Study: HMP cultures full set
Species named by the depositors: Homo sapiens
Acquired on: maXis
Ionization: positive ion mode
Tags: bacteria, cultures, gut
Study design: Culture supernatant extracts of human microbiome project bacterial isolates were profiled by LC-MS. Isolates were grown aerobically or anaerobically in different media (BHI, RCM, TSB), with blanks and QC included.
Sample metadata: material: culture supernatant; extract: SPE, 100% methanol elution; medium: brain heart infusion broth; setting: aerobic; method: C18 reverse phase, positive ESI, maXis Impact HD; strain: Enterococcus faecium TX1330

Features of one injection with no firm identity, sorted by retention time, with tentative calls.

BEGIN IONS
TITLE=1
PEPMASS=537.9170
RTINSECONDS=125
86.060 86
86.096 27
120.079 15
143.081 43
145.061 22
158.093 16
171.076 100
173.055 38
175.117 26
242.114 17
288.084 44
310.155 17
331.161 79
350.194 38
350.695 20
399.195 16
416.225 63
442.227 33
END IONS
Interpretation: Fragments with one fitting formula: 86.096 C5H12N+, 86.060 C4H8NO+.

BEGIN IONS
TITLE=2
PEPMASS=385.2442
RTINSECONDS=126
84.044 19 C4H6NO+
86.096 22 C5H12N+
101.070 12 C4H9N2O+
110.070 65 C5H8N3+
127.085 13 C6H11N2O+
155.086 21 C12H11+
183.149 47 C10H19N2O+
197.127 22 C10H17N2O2+ (C8H16N2O3 lost)
211.144 22 C11H19N2O2+ (C7H14N2O3 lost)
217.118 15 C9H17N2O4+ (C9H16N2O lost)
229.153 76 C11H21N2O3+ (C7H12N2O2 lost)
286.175 100 C13H24N3O4+ (C5H9NO lost)
287.179 13
296.161 14
315.152 27
363.177 44
383.228 54
385.242 41 C18H33N4O5+ (precursor)
END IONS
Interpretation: Ion C18H33N4O5+, likely [M+H]+ of C18H32N4O5; structure open. Class: Polypeptides. A better scan would help confirm this. Estimated probability 0.91.
Candidates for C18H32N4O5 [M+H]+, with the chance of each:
CC(C)CC(NC(=O)C1CCCN1C(=O)C(N)C(C)C)C(=O)NCC(=O)O (in silico): 0.06
CCC(C)C(NC(=O)C1CCCN1C(=O)C(N)C(C)C)C(=O)NCC(=O)O (in silico): 0.06
none of these: 0.88

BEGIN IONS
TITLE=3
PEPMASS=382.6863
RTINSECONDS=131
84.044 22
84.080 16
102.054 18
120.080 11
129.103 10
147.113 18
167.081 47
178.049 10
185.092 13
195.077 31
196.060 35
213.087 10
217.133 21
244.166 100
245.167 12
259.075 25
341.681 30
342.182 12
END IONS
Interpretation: Fragments with one fitting formula: 120.080 C8H10N+, 102.054 C4H8NO2+, 84.080 C5H10N+, 84.044 C4H6NO+.
